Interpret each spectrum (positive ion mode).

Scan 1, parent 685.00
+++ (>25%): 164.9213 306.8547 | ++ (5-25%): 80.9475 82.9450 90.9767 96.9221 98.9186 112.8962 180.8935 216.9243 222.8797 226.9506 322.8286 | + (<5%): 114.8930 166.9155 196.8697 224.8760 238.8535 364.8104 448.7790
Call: Reads as inorganic or metal-containing ion. RT 44 s.

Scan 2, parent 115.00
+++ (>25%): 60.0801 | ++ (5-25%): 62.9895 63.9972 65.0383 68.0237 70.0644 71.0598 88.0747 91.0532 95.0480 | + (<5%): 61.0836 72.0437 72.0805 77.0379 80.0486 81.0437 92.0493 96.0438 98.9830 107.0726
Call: Reads as inorganic or metal-containing ion. This scan alone may not settle the call. RT 44 s.

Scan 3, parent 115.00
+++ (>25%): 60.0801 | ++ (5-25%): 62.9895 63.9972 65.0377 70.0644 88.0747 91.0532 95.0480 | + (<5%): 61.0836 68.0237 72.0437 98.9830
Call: Reads as inorganic or metal-containing ion. This scan alone may not settle the call. RT 44 s.

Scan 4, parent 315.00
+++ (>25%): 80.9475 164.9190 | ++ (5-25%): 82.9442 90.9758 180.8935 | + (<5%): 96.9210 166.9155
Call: Reads as inorganic or metal-containing ion. RT 44 s.

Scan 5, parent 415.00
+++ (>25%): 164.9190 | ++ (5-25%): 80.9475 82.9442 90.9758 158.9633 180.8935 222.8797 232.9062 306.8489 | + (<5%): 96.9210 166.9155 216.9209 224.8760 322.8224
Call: Reads as inorganic or metal-containing ion. RT 44 s.

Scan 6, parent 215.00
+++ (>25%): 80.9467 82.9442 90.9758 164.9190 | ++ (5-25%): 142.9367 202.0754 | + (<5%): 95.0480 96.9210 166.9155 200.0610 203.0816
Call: Reads as inorganic or metal-containing ion. RT 44 s.

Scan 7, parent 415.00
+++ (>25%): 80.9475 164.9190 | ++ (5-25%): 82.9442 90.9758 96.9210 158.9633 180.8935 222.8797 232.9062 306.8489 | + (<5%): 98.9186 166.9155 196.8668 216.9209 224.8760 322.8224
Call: Reads as inorganic or metal-containing ion. RT 44 s.

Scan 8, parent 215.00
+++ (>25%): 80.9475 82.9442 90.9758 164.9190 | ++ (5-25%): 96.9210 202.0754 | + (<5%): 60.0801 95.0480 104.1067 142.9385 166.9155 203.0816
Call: Reads as inorganic or metal-containing ion. RT 44 s.

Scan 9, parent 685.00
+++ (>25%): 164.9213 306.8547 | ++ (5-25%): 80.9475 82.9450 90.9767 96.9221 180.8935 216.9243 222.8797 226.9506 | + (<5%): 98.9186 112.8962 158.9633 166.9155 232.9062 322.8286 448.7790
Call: Reads as inorganic or metal-containing ion. This scan alone may not settle the call. RT 44 s.

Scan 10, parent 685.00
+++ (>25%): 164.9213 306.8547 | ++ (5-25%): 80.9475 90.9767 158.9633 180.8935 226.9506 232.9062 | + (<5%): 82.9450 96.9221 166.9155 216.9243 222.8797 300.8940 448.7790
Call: Reads as inorganic or metal-containing ion. This scan alone may not settle the call. RT 43 s.

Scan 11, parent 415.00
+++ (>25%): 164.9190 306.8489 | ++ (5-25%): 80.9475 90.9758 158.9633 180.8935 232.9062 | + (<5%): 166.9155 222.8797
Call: Reads as inorganic or metal-containing ion. RT 43 s.

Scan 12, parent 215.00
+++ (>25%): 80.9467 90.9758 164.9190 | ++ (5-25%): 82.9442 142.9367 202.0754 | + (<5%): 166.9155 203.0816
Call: Reads as inorganic or metal-containing ion. RT 43 s.

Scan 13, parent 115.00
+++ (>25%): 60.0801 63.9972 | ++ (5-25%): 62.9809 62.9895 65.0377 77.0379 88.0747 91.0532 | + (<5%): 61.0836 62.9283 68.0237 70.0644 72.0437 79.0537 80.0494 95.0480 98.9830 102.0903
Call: Reads as inorganic or metal-containing ion. This scan alone may not settle the call. RT 43 s.

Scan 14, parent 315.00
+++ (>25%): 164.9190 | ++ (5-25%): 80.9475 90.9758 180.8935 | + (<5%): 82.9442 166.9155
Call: Reads as inorganic or metal-containing ion. RT 44 s.

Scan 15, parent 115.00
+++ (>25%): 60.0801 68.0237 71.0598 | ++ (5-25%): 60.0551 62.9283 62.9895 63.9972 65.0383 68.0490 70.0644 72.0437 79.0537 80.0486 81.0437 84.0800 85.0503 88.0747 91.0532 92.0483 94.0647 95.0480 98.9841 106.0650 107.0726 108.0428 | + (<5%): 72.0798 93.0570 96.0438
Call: Reads as inorganic or metal-containing ion. This scan alone may not settle the call. RT 45 s.

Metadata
Organism listed for the study: Water
Method: pre-defined method, reversed-phase LC-HRMS
Material: river water passive sampler extract
